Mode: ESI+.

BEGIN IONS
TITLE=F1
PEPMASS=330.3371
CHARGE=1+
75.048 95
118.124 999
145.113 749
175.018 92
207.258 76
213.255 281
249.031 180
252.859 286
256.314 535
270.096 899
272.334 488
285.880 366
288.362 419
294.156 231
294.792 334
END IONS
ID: Tentative composition C20H44NO2+. Some main peaks are unassigned, so the spectrum may be mixed. It comes off at 24.3 min.

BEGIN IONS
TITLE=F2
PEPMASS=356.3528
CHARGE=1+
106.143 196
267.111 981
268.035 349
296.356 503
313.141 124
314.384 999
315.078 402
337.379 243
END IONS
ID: Tentative composition C22H46NO2+. Some main peaks are unassigned, so the spectrum may be mixed. It comes off at 24.3 min.

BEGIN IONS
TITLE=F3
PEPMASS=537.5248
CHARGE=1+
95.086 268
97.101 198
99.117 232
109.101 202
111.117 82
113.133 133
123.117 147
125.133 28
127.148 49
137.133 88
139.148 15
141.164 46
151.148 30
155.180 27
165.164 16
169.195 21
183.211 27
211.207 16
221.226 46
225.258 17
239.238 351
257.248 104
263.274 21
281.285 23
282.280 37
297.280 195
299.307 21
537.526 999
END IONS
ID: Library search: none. Formula candidates: C35H69O3+ (97% of fragment height). Top candidate: [M+H]+ of C35H68O3. Under C35H69O3+: peaks explained: 297.280 C19H37O2+, 281.285 C19H37O+, 263.274 C19H35+, 257.248 C16H33O2+, 239.238 C16H31O+, 225.258 C16H33+, 221.226 C16H29+, 183.211 C13H27+, 169.195 C12H25+, 165.164 C12H21+, 155.180 C11H23+, 151.148 C11H19+, 141.164 C10H21+, 139.148 C10H19+, 137.133 C10H17+, 127.148 C9H19+, 125.133 C9H17+, 123.117 C9H15+, 113.133 C8H17+, 111.117 C8H15+, 109.101 C8H13+, 99.117 C7H15+, 97.101 C7H13+, 95.086 C7H11+. It comes off at 24.4 min.

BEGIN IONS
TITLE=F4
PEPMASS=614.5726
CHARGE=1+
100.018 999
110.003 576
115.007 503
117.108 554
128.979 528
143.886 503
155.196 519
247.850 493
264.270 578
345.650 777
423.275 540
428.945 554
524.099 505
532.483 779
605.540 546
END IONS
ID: Tentative composition C37H76NO5+. It comes off at 24.4 min.

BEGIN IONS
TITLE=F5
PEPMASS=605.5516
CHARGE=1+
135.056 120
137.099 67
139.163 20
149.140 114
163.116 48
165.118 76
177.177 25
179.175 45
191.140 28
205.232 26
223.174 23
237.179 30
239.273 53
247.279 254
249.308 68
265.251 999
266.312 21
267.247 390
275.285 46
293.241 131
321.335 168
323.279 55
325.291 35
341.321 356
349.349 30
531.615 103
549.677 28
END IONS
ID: Tentative composition C39H73O4+. This scan alone may not settle the call. It comes off at 24.4 min.

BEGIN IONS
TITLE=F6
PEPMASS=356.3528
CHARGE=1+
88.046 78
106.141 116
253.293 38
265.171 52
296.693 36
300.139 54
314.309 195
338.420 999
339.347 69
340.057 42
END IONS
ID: The ion is C22H46NO2+. This scan alone may not settle the call. Some main peaks are unassigned, so the spectrum may be mixed. It comes off at 24.5 min.

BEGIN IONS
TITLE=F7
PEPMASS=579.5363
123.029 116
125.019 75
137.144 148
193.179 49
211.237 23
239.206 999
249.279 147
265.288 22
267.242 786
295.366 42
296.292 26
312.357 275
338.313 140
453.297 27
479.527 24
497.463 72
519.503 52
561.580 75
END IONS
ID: The ion is C37H71O4+. This scan alone may not settle the call. It comes off at 24.5 min.

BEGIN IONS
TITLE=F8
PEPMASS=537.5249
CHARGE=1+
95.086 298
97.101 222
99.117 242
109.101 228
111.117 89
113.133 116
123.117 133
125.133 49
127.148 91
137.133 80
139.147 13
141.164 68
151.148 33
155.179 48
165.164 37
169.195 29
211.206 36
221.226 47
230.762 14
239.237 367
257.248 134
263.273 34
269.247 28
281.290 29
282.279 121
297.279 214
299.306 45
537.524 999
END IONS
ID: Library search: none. Formula candidates: C35H69O3+ (92% of fragment height). Top candidate: [M+H]+ of C35H68O3. Under C35H69O3+: assigned ions: 297.279 C19H37O2+, 263.273 C19H35+, 257.248 C16H33O2+, 239.237 C16H31O+, 221.226 C16H29+, 211.206 C14H27O+, 169.195 C12H25+, 165.164 C12H21+, 155.179 C11H23+, 151.148 C11H19+, 141.164 C10H21+, 137.133 C10H17+, 127.148 C9H19+, 125.133 C9H17+, 123.117 C9H15+, 113.133 C8H17+, 111.117 C8H15+, 109.101 C8H13+, 99.117 C7H15+, 97.101 C7H13+, 95.086 C7H11+. It comes off at 24.5 min.

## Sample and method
Sample origin: Homo sapiens
Mass spectrometer: LTQ Orbitrap Velos
Preparation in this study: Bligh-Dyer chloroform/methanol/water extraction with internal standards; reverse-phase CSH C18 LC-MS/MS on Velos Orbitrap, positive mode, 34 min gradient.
Run details: material: cells; strain: HEK293T; time: 48 h; treatment: viral protein NSP10 plasmid
Project: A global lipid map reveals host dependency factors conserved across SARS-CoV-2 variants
